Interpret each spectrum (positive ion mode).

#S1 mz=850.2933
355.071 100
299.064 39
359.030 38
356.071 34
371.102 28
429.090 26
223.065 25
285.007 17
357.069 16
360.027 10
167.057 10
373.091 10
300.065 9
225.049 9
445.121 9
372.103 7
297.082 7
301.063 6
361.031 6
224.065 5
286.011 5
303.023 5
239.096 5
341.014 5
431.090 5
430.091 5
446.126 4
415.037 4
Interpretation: Likely siloxane background ion. Confidence 0.95. It comes off at 14.3 min.

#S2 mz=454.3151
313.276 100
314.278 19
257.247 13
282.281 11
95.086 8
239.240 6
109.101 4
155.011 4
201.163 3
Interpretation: Ion formula probably C25H44NO6+. The call may need more than this one scan. Confidence 0.51. It comes off at 5.4 min.
Annotated peaks: 282.281 C18H36NO+ | 257.247 C16H33O2+ | 95.086 C7H11+

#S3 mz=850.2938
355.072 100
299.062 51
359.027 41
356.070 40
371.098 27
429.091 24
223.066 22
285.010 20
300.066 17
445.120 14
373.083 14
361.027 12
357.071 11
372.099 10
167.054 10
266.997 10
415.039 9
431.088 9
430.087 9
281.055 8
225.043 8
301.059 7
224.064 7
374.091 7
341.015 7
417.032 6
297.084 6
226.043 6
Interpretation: Likely siloxane background ion. Confidence 0.95. It comes off at 14.3 min.

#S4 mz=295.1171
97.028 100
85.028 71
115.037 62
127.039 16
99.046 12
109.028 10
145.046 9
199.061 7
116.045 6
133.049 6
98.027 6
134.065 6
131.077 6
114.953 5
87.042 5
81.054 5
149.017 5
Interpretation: Ion formula probably C10H19N2O8+. This scan alone may not settle the call. Confidence 0.68. It comes off at 2.3 min.
Annotated peaks: 199.061 C9H11O5+ (loss of CH8N2O3) | 133.049 C5H9O4+ | 127.039 C6H7O3+ | 115.037 C5H7O3+ | 109.028 C6H5O2+ | 99.046 C5H7O2+ | 97.028 C5H5O2+ | 87.042 C4H7O2+ | 85.028 C4H5O2+
Chance of each structure for C10H15NO8 [M+NH4]+: 0.25 O=C1CCC(=O)N1OC1OC(CO)C(O)C(O)C1O | 0.03 N#CC(CC(=O)O)OC1OC(CO)C(O)C(O)C1O (in silico) | 0.72 not listed

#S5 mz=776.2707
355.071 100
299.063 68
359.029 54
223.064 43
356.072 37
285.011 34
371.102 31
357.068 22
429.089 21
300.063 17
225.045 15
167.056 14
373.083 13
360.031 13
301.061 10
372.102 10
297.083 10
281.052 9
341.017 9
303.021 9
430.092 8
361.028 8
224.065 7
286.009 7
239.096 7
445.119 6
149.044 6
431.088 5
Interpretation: Likely siloxane background ion. Confidence 0.95. It comes off at 13.5 min.

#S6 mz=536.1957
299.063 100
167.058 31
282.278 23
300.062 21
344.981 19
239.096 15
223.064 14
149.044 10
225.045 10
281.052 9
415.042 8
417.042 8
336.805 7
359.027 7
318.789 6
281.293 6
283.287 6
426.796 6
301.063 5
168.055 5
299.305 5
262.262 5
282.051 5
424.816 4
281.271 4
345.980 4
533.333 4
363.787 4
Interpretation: Likely siloxane background ion. Confidence 0.95. It comes off at 14.5 min.

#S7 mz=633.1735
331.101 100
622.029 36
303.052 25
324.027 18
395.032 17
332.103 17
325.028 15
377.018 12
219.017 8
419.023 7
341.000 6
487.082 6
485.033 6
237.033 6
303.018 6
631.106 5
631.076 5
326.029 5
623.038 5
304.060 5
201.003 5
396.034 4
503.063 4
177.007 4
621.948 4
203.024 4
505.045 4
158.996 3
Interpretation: Ion formula probably C28H34NaO15+. This scan alone may not settle the call. Confidence 0.56. It comes off at 1.0 min.
Annotated peaks: 487.082 C21H20NaO12+ | 341.000 C9H9O14+ | 201.003 C7H5O7+
Chance of each structure for C28H34O15 [M+Na]+: 0.13 Hesperidin, COc1ccc(C2CC(=O)c3c(O)cc(OC4OC(COC5OC(C)C(O)C(O)C5O)C(O)C(O)C4O)cc3O2)cc1O | 0.87 not listed

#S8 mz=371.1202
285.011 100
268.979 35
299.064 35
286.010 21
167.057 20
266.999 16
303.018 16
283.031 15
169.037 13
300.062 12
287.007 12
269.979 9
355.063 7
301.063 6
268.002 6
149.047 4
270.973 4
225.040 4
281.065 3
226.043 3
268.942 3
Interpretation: Likely siloxane background ion. Confidence 0.95. It comes off at 11.4 min.

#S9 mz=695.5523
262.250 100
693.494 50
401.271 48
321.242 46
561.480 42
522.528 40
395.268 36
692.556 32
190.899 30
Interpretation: Likely inorganic or metal-containing ion. This scan alone may not settle the call. Confidence 0.73. It comes off at 12.7 min.

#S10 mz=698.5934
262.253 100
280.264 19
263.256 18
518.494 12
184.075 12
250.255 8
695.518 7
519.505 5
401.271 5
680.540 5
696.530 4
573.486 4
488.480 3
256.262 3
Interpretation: Ion formula probably C41H80NO7+. Confidence 0.72. It comes off at 12.8 min.
Annotated peaks: 518.494 C34H64NO2+ | 280.264 C18H34NO+ | 262.253 C18H32N+ | 250.255 C17H32N+ | 184.075 C12H10NO+

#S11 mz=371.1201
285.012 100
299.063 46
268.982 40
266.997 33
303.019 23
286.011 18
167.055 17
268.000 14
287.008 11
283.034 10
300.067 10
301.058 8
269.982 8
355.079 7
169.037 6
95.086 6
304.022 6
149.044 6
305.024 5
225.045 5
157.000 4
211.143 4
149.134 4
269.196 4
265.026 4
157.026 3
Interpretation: Likely siloxane background ion. Confidence 0.95. It comes off at 10.0 min.

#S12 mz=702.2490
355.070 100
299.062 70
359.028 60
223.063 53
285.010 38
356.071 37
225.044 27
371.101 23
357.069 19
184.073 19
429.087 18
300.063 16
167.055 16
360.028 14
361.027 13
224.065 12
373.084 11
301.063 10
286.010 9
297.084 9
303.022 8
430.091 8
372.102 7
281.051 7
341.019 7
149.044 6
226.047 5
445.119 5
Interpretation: Likely siloxane background ion. Confidence 0.95. It comes off at 12.6 min.

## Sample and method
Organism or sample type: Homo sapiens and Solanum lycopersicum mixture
Acquired on: maXis
Preparation in this study: Extraction in 70/30 MeOH/water, Oasis HLB SPE, resuspension with amitriptyline internal standard. UHPLC on Kinetex C18 or C18 polar columns, Maxis II qTOF, positive mode, triplicate injections.
Sample metadata: material: mixture of human serum (NIST SRM 1950), human fecal extracts and tomato seedling extract; serum percent: 25; extract: 70/30 methanol/water, SPE Oasis HLB
Study: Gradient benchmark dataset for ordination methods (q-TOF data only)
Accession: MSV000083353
